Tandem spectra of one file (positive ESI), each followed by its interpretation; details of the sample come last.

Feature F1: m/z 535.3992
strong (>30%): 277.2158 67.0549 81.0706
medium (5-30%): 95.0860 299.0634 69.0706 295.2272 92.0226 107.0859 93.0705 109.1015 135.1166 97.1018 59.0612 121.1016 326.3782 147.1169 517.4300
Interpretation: Tentative composition C32H55O6+. Retention 6.6 min.
Fragment ions: 67.0549 C5H7+; 69.0706 C5H9+; 81.0706 C6H9+; 93.0705 C7H9+; 95.0860 C7H11+; 97.1018 C7H13+; 107.0859 C8H11+; 109.1015 C8H13+; 121.1016 C9H13+; 135.1166 C10H15+; 147.1169 C11H15+; 295.2272 C18H31O3+

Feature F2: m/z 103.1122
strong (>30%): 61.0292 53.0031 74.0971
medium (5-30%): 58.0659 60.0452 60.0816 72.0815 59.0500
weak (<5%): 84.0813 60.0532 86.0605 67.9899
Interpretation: Small ions: 74.0971 C4H12N+, 72.0815 C4H10N+. Retention 6.7 min.

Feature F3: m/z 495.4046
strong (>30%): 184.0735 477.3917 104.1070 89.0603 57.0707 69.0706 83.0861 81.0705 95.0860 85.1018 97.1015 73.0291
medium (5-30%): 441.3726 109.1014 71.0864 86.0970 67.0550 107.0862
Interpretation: Small ions: 109.1014 C8H13+, 107.0862 C8H11+, 104.1070 C5H14NO+, 97.1015 C7H13+, 95.0860 C7H11+, 89.0603 C4H9O2+, 86.0970 C5H12N+, 85.1018 C6H13+, 83.0861 C6H11+, 81.0705 C6H9+, 73.0291 C3H5O2+, 69.0706 C5H9+, 67.0550 C5H7+. Often a marker: 104.1070 (choline), 89.0603 (polyethylene glycol unit); isomers are possible. Retention 6.7 min.

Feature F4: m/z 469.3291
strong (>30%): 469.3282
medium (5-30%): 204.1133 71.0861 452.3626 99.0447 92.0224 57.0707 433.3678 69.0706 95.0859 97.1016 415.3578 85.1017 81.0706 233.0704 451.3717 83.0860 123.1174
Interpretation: Small ions: 123.1174 C9H15+, 99.0447 C5H7O2+, 97.1016 C7H13+, 95.0859 C7H11+, 85.1017 C6H13+, 83.0860 C6H11+, 81.0706 C6H9+, 71.0861 C5H11+, 69.0706 C5H9+. Retention 6.6 min.

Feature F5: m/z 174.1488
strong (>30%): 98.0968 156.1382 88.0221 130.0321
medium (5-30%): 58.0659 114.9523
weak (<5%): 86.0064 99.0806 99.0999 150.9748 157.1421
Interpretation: The ion is C9H20NO2+. Retention 6.6 min.
Fragment ions: 58.0659 C3H8N+; 98.0968 C6H12N+ (C3H8O2 lost); 156.1382 C9H18NO+ (H2O lost)
Candidates for C9H21NO3 [M+H-H2O]+, with the chance of each: Triisopropanolamine, CC(O)CN(CC(C)O)CC(C)O, p=0.30; none of these, p=0.70

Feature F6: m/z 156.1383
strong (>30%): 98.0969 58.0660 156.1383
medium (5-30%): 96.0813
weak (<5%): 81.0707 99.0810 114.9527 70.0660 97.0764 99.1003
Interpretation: Tentatively Triacetonamine, CC1(C)CC(=O)CC(C)(C)N1 (C9H17NO, [M+H]+). Retention 6.6 min.
Fragment ions: 58.0660 C3H8N+ (C6H10O lost); 81.0707 C6H9+ (C3H9NO lost); 96.0813 C6H10N+ (C3H8O lost); 98.0969 C6H12N+ (C3H6O lost); 99.0810 C6H11O+ (C3H7N lost); 156.1383 C9H18NO+ precursor
Candidates for C9H17NO [M+H]+, with the chance of each: Triacetonamine, CC1(C)CC(=O)CC(C)(C)N1, p=0.66; none of these, p=0.34

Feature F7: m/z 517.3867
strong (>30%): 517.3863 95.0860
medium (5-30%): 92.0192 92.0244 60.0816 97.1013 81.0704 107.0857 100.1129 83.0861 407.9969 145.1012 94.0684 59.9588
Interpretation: Tentative composition C30H54NaO5+. This ion alone may not settle the call. Retention 6.6 min.
Fragment ions: 81.0704 C6H9+; 83.0861 C6H11+; 95.0860 C7H11+; 97.1013 C7H13+; 107.0857 C8H11+; 145.1012 C11H13+; 517.3863 C30H54NaO5+ precursor

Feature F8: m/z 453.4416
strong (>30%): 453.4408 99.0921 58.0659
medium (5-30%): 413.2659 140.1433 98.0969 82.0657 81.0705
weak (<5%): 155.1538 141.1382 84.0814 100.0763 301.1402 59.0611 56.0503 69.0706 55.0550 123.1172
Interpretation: Small ions: 140.1433 C9H18N+, 99.0921 C5H11N2+, 98.0969 C6H12N+, 82.0657 C5H8N+, 81.0705 C6H9+. Retention 6.7 min.

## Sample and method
Sample origin: Homo sapiens
Acquired on: Q-Exactive MS
Study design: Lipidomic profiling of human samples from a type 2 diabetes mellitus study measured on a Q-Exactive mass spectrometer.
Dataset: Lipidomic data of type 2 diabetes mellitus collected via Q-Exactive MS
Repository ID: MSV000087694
